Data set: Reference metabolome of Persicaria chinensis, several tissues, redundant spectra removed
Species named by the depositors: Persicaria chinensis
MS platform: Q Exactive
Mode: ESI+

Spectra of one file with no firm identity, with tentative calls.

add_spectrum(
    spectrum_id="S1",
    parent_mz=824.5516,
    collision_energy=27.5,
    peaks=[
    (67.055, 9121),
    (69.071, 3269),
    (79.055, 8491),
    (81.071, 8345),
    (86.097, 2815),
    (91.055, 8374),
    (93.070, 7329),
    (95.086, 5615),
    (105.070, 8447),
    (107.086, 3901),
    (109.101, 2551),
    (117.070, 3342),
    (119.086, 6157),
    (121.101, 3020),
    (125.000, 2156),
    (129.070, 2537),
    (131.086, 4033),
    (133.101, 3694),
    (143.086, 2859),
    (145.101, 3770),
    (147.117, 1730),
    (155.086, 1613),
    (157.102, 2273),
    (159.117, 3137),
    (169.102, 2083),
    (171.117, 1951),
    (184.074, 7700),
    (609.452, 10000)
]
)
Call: By mass alone: 171.117 C13H15+, 169.102 C13H13+, 159.117 C12H15+, 157.102 C12H13+, 155.086 C12H11+, 147.117 C11H15+, 145.101 C11H13+, 143.086 C11H11+, 133.101 C10H13+, 131.086 C10H11+, 129.070 C10H9+, 121.101 C9H13+, 119.086 C9H11+, 117.070 C9H9+, 109.101 C8H13+, 107.086 C8H11+, 105.070 C8H9+, 95.086 C7H11+, 93.070 C7H9+, 91.055 C7H7+, 86.097 C5H12N+.

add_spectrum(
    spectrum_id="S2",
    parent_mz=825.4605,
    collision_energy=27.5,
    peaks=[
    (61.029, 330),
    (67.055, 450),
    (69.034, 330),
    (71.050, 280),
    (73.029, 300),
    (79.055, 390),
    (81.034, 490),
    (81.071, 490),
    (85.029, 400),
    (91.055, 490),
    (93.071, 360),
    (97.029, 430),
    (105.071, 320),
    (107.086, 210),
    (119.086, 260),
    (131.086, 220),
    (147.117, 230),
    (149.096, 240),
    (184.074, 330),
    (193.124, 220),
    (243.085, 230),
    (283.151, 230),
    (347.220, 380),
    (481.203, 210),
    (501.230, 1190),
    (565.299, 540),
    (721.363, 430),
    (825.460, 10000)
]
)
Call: By mass alone: 149.096 C10H13O+, 147.117 C11H15+, 131.086 C10H11+, 119.086 C9H11+, 107.086 C8H11+, 93.071 C7H9+.

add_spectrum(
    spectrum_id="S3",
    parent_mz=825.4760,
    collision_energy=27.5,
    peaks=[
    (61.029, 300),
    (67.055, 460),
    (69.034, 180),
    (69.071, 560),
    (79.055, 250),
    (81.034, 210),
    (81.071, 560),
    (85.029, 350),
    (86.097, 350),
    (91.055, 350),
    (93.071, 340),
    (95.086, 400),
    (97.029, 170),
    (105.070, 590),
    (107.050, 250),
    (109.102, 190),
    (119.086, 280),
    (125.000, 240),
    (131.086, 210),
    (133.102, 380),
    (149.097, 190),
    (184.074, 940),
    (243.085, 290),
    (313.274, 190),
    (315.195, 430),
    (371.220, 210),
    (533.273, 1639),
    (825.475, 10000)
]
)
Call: By mass alone: 149.097 C10H13O+, 133.102 C10H13+, 131.086 C10H11+, 119.086 C9H11+, 109.102 C8H13+, 107.050 C7H7O+, 105.070 C8H9+, 97.029 C5H5O2+.

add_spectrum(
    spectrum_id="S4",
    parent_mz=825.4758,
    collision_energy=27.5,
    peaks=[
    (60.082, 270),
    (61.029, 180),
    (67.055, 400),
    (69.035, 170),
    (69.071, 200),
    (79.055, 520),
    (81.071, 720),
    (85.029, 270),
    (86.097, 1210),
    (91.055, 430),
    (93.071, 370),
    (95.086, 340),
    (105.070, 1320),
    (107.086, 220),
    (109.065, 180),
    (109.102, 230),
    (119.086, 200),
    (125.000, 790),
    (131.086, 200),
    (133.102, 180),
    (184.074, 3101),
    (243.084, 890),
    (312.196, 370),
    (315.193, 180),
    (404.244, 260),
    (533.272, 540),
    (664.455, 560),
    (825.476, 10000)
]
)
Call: By mass alone: 133.102 C10H13+, 109.065 C7H9O+, 105.070 C8H9+.

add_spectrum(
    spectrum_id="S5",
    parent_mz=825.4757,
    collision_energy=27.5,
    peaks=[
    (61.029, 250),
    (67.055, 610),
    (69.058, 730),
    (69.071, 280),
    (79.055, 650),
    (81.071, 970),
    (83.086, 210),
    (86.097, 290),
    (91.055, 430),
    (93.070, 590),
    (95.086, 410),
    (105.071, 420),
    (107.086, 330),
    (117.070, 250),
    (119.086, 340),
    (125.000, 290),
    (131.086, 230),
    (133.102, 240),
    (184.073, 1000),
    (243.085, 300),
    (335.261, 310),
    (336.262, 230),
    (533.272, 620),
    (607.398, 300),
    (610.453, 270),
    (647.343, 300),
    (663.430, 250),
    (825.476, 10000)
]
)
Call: By mass alone: 131.086 C10H11+, 119.086 C9H11+, 117.070 C9H9+, 93.070 C7H9+.

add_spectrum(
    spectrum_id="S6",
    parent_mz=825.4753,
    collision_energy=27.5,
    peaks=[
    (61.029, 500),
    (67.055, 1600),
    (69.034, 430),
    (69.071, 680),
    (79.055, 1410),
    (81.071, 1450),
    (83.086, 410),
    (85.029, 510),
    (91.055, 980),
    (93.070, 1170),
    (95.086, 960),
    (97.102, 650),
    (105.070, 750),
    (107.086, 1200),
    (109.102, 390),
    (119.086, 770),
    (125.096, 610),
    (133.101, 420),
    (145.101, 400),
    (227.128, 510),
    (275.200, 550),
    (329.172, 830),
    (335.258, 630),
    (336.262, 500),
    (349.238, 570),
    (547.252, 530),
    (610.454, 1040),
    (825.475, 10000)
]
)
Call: By mass alone: 145.101 C11H13+, 133.101 C10H13+, 125.096 C8H13O+, 119.086 C9H11+, 109.102 C8H13+, 107.086 C8H11+, 105.070 C8H9+, 97.102 C7H13+, 95.086 C7H11+, 93.070 C7H9+, 91.055 C7H7+.

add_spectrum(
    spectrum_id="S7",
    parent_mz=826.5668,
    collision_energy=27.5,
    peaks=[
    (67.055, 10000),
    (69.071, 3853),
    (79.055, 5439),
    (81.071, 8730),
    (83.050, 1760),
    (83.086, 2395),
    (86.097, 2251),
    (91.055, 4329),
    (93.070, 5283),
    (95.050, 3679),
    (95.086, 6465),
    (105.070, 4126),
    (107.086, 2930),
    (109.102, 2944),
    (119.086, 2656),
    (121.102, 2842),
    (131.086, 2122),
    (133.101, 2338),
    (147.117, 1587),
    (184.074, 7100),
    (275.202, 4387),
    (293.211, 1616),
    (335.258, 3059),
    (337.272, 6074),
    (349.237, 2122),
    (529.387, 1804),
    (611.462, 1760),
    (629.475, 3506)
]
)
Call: By mass alone: 147.117 C11H15+, 133.101 C10H13+, 131.086 C10H11+, 121.102 C9H13+, 119.086 C9H11+, 109.102 C8H13+, 107.086 C8H11+, 105.070 C8H9+, 95.086 C7H11+, 93.070 C7H9+, 91.055 C7H7+.

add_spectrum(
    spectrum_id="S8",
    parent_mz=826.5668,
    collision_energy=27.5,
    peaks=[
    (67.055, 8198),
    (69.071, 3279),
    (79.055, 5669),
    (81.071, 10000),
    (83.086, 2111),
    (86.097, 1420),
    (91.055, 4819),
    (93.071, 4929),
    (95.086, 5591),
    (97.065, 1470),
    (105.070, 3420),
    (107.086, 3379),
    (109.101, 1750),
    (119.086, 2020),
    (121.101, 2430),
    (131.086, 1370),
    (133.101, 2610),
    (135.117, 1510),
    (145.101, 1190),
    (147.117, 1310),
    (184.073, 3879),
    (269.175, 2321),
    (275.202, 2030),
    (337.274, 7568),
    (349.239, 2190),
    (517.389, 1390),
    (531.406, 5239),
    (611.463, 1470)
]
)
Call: By mass alone: 147.117 C11H15+, 145.101 C11H13+, 135.117 C10H15+, 133.101 C10H13+, 131.086 C10H11+, 121.101 C9H13+, 119.086 C9H11+, 109.101 C8H13+, 107.086 C8H11+, 105.070 C8H9+, 97.065 C6H9O+, 95.086 C7H11+, 93.071 C7H9+, 91.055 C7H7+.

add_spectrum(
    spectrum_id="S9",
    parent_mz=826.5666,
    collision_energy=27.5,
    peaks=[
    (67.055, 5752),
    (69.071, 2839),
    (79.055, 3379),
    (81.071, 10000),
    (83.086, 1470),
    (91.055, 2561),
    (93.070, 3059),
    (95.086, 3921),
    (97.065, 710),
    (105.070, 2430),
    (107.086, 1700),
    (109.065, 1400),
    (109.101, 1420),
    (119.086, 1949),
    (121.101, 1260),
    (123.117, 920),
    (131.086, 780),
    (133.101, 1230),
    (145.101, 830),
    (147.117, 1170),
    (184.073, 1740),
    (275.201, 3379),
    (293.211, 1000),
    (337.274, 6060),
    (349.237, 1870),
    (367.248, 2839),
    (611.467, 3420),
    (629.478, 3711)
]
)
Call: By mass alone: 147.117 C11H15+, 145.101 C11H13+, 133.101 C10H13+, 131.086 C10H11+, 123.117 C9H15+, 121.101 C9H13+, 119.086 C9H11+, 109.101 C8H13+, 109.065 C7H9O+, 107.086 C8H11+, 105.070 C8H9+, 97.065 C6H9O+, 95.086 C7H11+, 93.070 C7H9+, 91.055 C7H7+.

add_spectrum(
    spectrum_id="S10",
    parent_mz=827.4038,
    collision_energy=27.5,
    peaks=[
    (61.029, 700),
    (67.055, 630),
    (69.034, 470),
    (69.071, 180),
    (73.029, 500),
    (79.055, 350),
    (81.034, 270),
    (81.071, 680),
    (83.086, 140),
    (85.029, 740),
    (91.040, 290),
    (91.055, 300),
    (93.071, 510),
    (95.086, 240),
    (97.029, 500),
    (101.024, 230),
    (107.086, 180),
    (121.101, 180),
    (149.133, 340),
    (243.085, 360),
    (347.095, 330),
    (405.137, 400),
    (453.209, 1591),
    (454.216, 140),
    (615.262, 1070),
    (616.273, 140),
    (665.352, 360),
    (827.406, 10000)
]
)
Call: Ion formula probably C39H64NaO17+. Confidence 0.61.
Assigned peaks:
- 827.406 C39H64NaO17+ (precursor)
- 665.352 C33H54NaO12+
- 615.262 C27H44NaO14+
- 453.209 C21H34NaO9+
- 405.137 C15H26NaO11+
- 347.095 C12H20NaO10+
- 243.085 C9H16NaO6+
- 149.133 C11H17+
- 121.101 C9H13+
- 107.086 C8H11+
- 101.024 C4H5O3+
- 97.029 C5H5O2+
- 95.086 C7H11+
- 93.071 C7H9+
- 91.055 C7H7+
- 91.040 C3H7O3+
- 85.029 C4H5O2+
- 83.086 C6H11+
- 81.071 C6H9+
- 81.034 C5H5O+
- 79.055 C6H7+
- 73.029 C3H5O2+
- 69.071 C5H9+
- 69.034 C4H5O+
- 67.055 C5H7+
- 61.029 C2H5O2+

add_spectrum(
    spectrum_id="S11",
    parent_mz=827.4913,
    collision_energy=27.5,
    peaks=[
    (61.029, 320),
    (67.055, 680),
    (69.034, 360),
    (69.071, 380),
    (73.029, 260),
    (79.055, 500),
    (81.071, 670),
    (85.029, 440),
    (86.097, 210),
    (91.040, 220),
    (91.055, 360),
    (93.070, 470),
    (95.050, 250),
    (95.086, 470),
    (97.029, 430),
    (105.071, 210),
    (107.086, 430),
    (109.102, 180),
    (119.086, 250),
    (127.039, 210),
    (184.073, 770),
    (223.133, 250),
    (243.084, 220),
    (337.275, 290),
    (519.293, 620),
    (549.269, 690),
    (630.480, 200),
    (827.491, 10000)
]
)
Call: By mass alone: 127.039 C6H7O3+, 119.086 C9H11+, 109.102 C8H13+, 107.086 C8H11+, 97.029 C5H5O2+, 95.086 C7H11+, 93.070 C7H9+.

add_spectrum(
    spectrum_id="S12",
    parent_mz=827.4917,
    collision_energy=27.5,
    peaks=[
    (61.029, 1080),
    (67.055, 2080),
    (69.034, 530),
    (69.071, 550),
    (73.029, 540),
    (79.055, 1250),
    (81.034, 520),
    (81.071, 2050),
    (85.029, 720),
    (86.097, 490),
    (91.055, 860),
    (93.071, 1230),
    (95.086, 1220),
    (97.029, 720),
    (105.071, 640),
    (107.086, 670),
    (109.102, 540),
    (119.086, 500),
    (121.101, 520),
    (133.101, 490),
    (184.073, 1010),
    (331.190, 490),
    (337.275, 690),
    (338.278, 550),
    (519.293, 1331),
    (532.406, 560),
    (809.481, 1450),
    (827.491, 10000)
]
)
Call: Losses from the precursor: H2O to 809.481. By mass alone: 133.101 C10H13+, 121.101 C9H13+, 119.086 C9H11+, 107.086 C8H11+, 91.055 C7H7+, 85.029 C4H5O2+.

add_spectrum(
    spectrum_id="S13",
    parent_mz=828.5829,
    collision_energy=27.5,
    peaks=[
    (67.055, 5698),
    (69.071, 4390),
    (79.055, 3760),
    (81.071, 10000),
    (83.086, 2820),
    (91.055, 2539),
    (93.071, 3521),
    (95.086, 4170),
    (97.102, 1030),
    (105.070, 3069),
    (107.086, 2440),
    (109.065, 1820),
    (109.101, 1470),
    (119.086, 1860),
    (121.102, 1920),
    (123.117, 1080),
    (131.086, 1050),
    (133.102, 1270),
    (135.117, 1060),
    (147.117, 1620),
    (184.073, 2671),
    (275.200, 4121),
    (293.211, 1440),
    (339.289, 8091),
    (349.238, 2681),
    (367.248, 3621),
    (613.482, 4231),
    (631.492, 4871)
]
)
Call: By mass alone: 147.117 C11H15+, 135.117 C10H15+, 133.102 C10H13+, 131.086 C10H11+, 123.117 C9H15+, 121.102 C9H13+, 119.086 C9H11+, 109.101 C8H13+, 109.065 C7H9O+, 107.086 C8H11+, 105.070 C8H9+, 95.086 C7H11+, 93.071 C7H9+, 91.055 C7H7+.

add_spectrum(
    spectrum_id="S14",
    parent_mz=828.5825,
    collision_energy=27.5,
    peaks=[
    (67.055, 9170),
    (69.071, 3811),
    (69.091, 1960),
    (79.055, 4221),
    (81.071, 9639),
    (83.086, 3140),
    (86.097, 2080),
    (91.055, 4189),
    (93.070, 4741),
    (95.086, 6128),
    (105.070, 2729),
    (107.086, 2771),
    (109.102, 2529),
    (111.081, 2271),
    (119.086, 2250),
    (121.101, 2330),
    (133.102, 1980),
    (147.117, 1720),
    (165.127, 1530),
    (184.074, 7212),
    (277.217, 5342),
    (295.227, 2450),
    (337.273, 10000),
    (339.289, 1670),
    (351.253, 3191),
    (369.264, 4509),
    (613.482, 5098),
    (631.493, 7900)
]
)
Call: By mass alone: 165.127 C11H17O+, 147.117 C11H15+, 133.102 C10H13+, 121.101 C9H13+, 119.086 C9H11+, 111.081 C7H11O+, 109.102 C8H13+, 107.086 C8H11+, 105.070 C8H9+, 95.086 C7H11+, 93.070 C7H9+, 91.055 C7H7+.

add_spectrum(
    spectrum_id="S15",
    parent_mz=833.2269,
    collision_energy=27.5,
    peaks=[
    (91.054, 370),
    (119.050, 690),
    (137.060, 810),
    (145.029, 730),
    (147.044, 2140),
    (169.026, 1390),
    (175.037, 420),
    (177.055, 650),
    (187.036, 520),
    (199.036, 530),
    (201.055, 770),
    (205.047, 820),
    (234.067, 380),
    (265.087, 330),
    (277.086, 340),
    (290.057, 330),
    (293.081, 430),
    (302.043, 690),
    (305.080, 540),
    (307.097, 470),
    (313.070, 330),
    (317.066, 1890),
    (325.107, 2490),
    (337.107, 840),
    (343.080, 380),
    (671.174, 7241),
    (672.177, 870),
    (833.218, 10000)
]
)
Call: Losses from the precursor: C6H10O5 to 671.174. By mass alone: 137.060 C8H9O2+, 91.054 C7H7+.
